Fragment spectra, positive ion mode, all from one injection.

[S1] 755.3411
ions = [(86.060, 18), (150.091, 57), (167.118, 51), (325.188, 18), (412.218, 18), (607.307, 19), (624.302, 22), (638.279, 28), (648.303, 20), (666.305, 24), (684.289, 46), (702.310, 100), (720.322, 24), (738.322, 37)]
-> Fragments with one fitting formula: 167.118 C9H15N2O+, 150.091 C9H12NO+, 86.060 C4H8NO+. Formula: undetermined. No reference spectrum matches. RT 65 s.

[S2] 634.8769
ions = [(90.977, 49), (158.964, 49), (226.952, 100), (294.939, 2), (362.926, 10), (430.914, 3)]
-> Reads as inorganic or metal-containing ion. (p = 0.80). RT 45 s.

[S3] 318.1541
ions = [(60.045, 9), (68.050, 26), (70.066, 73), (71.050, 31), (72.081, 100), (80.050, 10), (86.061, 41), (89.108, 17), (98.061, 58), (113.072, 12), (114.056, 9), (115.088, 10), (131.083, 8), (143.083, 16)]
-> Fragments with one fitting formula: 80.050 C5H6N+, 72.081 C4H10N+, 71.050 C4H7O+, 70.066 C4H8N+, 68.050 C4H6N+, 60.045 C2H6NO+. Often a marker: 70.066 (proline immonium); isomers are possible. Formula: undetermined. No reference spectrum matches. RT 64 s.

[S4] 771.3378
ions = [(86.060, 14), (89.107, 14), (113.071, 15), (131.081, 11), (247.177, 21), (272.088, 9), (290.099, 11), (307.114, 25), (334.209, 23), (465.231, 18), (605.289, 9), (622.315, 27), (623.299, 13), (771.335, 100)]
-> Fragments with one fitting formula: 131.081 C5H11N2O2+, 113.071 C5H9N2O+, 89.107 C4H13N2+, 86.060 C4H8NO+. Formula: undetermined. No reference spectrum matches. RT 52 s.

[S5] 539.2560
ions = [(144.065, 4, "C6H10NO3+"), (162.076, 8, "C6H12NO4+"), (163.108, 8, "C6H15N2O3+"), (199.108, 33, "C9H15N2O3+"), (217.028, 9), (217.119, 39, "C9H17N2O4+"), (235.038, 31), (259.037, 11), (277.048, 5), (342.075, 7), (378.097, 6), (378.188, 100), (420.199, 6), (539.256, 67, "C21H39N4O12+ (precursor)")]
-> Best ion formula, uncertain: C21H39N4O12+. This ion alone may not settle the call. (p = 0.86). RT 38 s.

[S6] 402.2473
ions = [(70.065, 63, "C4H8N+"), (72.081, 9, "C4H10N+"), (75.055, 19, "C2H7N2O+"), (86.096, 30, "C5H12N+"), (112.087, 16, "C5H10N3+"), (115.086, 22, "C5H11N2O+"), (143.118, 100, "C7H15N2O+"), (171.113, 7, "C8H15N2O2+"), (172.108, 13, "C7H14N3O2+"), (173.092, 12, "C7H13N2O3+"), (175.119, 7, "C6H15N4O2+"), (215.114, 53, "C8H15N4O3+"), (232.141, 6, "C8H18N5O3+"), (402.247, 33, "C16H32N7O5+ (precursor)")]
-> Ion C16H32N7O5+, likely [M+H]+ of C16H31N7O5; structure open. Class: Polypeptides. (p = 0.90). RT 68 s.

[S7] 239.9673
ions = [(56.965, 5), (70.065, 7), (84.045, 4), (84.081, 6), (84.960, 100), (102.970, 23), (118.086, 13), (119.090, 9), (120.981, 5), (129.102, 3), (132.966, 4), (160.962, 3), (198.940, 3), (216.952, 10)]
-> Reads as inorganic or metal-containing ion. (p = 0.80). RT 43 s.

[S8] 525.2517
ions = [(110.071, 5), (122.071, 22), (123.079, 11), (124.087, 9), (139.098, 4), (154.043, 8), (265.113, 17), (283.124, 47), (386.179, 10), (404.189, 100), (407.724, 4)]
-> Fragments with one fitting formula: 124.087 C6H10N3+, 122.071 C6H8N3+. Formula: undetermined. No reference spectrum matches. RT 60 s.

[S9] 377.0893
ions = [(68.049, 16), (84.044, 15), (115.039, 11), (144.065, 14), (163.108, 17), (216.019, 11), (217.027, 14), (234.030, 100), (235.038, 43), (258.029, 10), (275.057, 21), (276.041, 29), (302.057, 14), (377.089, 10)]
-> Neutral losses: C2H5NO2 to 302.057. Fragments with one fitting formula: 163.108 C6H15N2O3+, 144.065 C6H10NO3+, 115.039 C5H7O3+, 84.044 C4H6NO+, 68.049 C4H6N+. Often a marker: 84.044 (glutamate or glutamine fragment); isomers are possible. Tentative formulas, best first: C19H13N4O5+, score 0.16. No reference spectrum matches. RT 39 s.

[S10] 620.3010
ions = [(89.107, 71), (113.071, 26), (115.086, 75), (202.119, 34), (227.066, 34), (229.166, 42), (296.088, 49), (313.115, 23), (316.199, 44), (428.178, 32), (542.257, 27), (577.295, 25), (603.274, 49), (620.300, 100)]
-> Neutral losses: NH3 to 603.274, HNCO to 577.295. Fragments with one fitting formula: 115.086 C5H11N2O+, 113.071 C5H9N2O+, 89.107 C4H13N2+. Formula: undetermined. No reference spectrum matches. RT 54 s.

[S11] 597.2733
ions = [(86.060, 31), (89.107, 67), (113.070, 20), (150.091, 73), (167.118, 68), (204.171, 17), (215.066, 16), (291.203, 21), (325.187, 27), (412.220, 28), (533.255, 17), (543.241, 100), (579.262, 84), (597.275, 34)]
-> Neutral losses: H2O to 579.262, 3 H2O to 543.241. Fragments with one fitting formula: 167.118 C9H15N2O+, 150.091 C9H12NO+, 113.070 C5H9N2O+, 89.107 C4H13N2+, 86.060 C4H8NO+. Tentative formulas, best first: C22H41N6O13+, score 0.15. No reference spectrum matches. RT 64 s.

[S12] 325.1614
ions = [(68.049, 10, "C4H6N+"), (70.065, 100, "C4H8N+"), (71.049, 26, "C4H7O+"), (72.081, 88, "C4H10N+"), (86.060, 46, "C4H8NO+"), (89.107, 13, "C4H13N2+"), (98.060, 12, "C5H8NO+"), (112.076, 10, "C6H10NO+"), (113.071, 13, "C5H9N2O+"), (114.055, 10, "C5H8NO2+"), (115.087, 8, "C5H11N2O+"), (129.102, 7, "C6H13N2O+"), (131.082, 10, "C5H11N2O2+"), (157.097, 12, "C7H13N2O2+")]
-> Best ion formula, uncertain: C12H25N2O8+. This spectrum alone may not be enough to confirm it. (p = 0.62). RT 61 s.
Chance of each structure for C12H24N2O8 [M+H]+: 24% 5-(beta-galactosyloxy)-lysine, NCC(CCC(N)C(=O)O)OC1OC(CO)C(O)C(O)C1O; 76% not listed

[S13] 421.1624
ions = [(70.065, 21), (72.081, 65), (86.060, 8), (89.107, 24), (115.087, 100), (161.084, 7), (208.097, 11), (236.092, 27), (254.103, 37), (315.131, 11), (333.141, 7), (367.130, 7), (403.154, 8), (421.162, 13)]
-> Fragments with one fitting formula: 115.087 C5H11N2O+, 89.107 C4H13N2+, 86.060 C4H8NO+, 72.081 C4H10N+, 70.065 C4H8N+. Often a marker: 70.065 (proline immonium); isomers are possible. Tentative formulas, best first: C20H25N2O8+, score 0.26. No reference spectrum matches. RT 60 s.

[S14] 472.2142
ions = [(84.044, 4), (115.039, 4, "C5H7O3+"), (126.055, 5, "C6H8NO2+"), (144.066, 19, "C6H10NO3+"), (145.097, 9, "C6H13N2O2+"), (148.060, 5, "C5H10NO4+"), (162.076, 20, "C6H12NO4+"), (163.108, 100, "C6H15N2O3+"), (166.071, 9, "C5H12NO5+"), (274.094, 5), (292.104, 9), (293.136, 5), (310.115, 8), (311.146, 9)]
-> Best ion formula, uncertain: C17H34N3O12+. This ion alone may not settle the call. (p = 0.75). RT 41 s.

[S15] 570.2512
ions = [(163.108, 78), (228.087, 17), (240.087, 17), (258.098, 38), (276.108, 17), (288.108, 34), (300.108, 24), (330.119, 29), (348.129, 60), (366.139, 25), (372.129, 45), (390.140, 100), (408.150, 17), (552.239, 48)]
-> Neutral losses: H2O to 552.239. Fragments with one fitting formula: 163.108 C6H15N2O3+. Formula: undetermined. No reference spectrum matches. RT 41 s.

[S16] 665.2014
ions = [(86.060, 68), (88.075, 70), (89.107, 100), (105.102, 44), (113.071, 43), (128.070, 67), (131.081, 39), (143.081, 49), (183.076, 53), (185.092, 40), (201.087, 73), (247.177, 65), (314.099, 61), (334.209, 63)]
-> Fragments with one fitting formula: 143.081 C6H11N2O2+, 131.081 C5H11N2O2+, 128.070 C6H10NO2+, 113.071 C5H9N2O+, 105.102 C4H13N2O+, 89.107 C4H13N2+, 88.075 C4H10NO+, 86.060 C4H8NO+. Formula: undetermined. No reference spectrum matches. RT 64 s.

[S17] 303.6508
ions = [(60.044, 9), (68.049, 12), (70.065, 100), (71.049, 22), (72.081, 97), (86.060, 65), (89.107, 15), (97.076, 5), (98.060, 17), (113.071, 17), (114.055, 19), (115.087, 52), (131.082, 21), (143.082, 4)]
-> Fragments with one fitting formula: 98.060 C5H8NO+, 89.107 C4H13N2+, 86.060 C4H8NO+, 72.081 C4H10N+, 71.049 C4H7O+, 70.065 C4H8N+, 68.049 C4H6N+, 60.044 C2H6NO+. Often a marker: 70.065 (proline immonium); isomers are possible. Formula: undetermined. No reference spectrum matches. RT 57 s.

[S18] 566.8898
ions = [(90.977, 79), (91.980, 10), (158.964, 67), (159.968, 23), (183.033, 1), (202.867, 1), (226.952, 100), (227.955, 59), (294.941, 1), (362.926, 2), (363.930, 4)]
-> Reads as inorganic or metal-containing ion. (p = 0.80). RT 46 s.

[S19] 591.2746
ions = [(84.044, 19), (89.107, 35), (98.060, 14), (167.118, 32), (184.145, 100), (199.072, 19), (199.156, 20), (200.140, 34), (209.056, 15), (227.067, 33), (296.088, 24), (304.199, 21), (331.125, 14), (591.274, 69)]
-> Fragments with one fitting formula: 167.118 C9H15N2O+, 98.060 C5H8NO+, 89.107 C4H13N2+, 84.044 C4H6NO+. Often a marker: 84.044 (glutamate or glutamine fragment); isomers are possible. Formula: undetermined. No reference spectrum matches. RT 64 s.

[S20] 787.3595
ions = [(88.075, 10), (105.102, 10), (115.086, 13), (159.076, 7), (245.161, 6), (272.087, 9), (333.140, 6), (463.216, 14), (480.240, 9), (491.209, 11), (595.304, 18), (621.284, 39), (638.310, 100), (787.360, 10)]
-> Fragments with one fitting formula: 159.076 C6H11N2O3+, 115.086 C5H11N2O+, 105.102 C4H13N2O+, 88.075 C4H10NO+. Formula: undetermined. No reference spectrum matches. RT 69 s.

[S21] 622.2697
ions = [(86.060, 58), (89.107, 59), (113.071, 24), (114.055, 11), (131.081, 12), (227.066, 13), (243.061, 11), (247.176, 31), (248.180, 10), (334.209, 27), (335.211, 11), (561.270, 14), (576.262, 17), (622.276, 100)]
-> Neutral losses: CH2O2 to 576.262. Fragments with one fitting formula: 131.081 C5H11N2O2+, 114.055 C5H8NO2+, 113.071 C5H9N2O+, 89.107 C4H13N2+, 86.060 C4H8NO+. Formula: undetermined. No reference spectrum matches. RT 53 s.

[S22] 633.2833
ions = [(144.065, 22, "C6H10NO3+"), (148.060, 8, "C5H10NO4+"), (162.076, 21, "C6H12NO4+"), (163.108, 100, "C6H15N2O3+"), (166.071, 17, "C5H12NO5+"), (187.108, 6, "C8H15N2O3+"), (205.119, 13, "C8H17N2O4+"), (274.093, 10, "C11H16NO7+"), (289.140, 7, "C12H21N2O6+"), (292.103, 19, "C11H18NO8+"), (310.113, 22, "C11H20NO9+"), (311.145, 15, "C11H23N2O8+"), (324.177, 13, "C12H26N3O7+"), (472.213, 22, "C17H34N3O12+")]
-> Best ion formula, uncertain: C23H45N4O16+. This ion alone may not settle the call. (p = 0.71). RT 40 s.

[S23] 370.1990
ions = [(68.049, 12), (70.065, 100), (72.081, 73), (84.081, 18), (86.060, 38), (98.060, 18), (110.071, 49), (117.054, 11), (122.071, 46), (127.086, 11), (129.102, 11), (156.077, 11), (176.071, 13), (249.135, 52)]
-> Fragments with one fitting formula: 156.077 C6H10N3O2+, 129.102 C6H13N2O+, 127.086 C6H11N2O+, 122.071 C6H8N3+, 117.054 C5H9O3+, 110.071 C5H8N3+, 98.060 C5H8NO+, 86.060 C4H8NO+, 84.081 C5H10N+, 72.081 C4H10N+, 70.065 C4H8N+, 68.049 C4H6N+. Often a marker: 110.071 (histidine immonium), 84.081 (lysine or pipecolate immonium), 70.065 (proline immonium); isomers are possible. Tentative formulas, best first: C18H24N7O2+, score 0.16. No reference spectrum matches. RT 65 s.

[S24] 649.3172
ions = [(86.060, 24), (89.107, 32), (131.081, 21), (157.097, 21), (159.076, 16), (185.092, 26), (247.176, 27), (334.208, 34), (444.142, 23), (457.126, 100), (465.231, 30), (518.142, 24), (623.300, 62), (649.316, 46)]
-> Fragments with one fitting formula: 159.076 C6H11N2O3+, 89.107 C4H13N2+, 86.060 C4H8NO+. Formula: undetermined. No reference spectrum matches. RT 60 s.

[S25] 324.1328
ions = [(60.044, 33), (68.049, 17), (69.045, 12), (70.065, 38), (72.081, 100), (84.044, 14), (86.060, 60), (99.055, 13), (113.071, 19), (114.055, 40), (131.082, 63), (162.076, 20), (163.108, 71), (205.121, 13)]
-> Fragments with one fitting formula: 163.108 C6H15N2O3+, 162.076 C6H12NO4+, 131.082 C5H11N2O2+, 114.055 C5H8NO2+, 113.071 C5H9N2O+, 99.055 C4H7N2O+, 86.060 C4H8NO+, 84.044 C4H6NO+, 72.081 C4H10N+, 70.065 C4H8N+, 69.045 C3H5N2+, 68.049 C4H6N+, 60.044 C2H6NO+. Often a marker: 70.065 (proline immonium); isomers are possible. Tentative formulas, best first: C12H23ClN3O5+, score 0.11. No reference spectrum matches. RT 61 s.

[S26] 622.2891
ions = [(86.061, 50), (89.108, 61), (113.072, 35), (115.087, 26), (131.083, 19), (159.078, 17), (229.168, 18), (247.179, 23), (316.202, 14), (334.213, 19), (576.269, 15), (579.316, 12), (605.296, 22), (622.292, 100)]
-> Ion C23H41N8O12+, likely [M+H]+ of C23H40N8O12; structure open. The selected precursor is its M+1 isotope peak. (p = 0.85). RT 55 s.

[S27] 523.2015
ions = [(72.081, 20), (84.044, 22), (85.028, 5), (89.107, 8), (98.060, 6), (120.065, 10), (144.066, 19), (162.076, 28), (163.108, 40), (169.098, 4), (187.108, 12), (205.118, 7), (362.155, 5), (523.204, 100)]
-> Fragments with one fitting formula: 163.108 C6H15N2O3+, 162.076 C6H12NO4+, 144.066 C6H10NO3+, 120.065 C4H10NO3+, 98.060 C5H8NO+, 89.107 C4H13N2+, 85.028 C4H5O2+, 84.044 C4H6NO+, 72.081 C4H10N+. Often a marker: 84.044 (glutamate or glutamine fragment); isomers are possible. Formula: undetermined. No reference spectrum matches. RT 38 s.

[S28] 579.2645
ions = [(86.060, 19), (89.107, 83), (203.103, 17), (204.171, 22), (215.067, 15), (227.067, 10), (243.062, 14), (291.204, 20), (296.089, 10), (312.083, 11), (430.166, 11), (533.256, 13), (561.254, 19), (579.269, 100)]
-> Neutral losses: H2O to 561.254. Fragments with one fitting formula: 89.107 C4H13N2+, 86.060 C4H8NO+. Formula: undetermined. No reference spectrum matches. RT 52 s.

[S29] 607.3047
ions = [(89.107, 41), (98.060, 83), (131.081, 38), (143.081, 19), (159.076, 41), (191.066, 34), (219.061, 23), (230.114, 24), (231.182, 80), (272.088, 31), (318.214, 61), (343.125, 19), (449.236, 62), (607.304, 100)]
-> Fragments with one fitting formula: 159.076 C6H11N2O3+, 143.081 C6H11N2O2+, 131.081 C5H11N2O2+, 98.060 C5H8NO+, 89.107 C4H13N2+. Formula: undetermined. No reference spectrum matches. RT 62 s.

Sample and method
Organism or sample type: Burkholderia
Instrument: Orbitrap ID-X
Extract: XAD resin
Medium: M9
Method: Orbitrap ID-X LC-MS/MS
Title: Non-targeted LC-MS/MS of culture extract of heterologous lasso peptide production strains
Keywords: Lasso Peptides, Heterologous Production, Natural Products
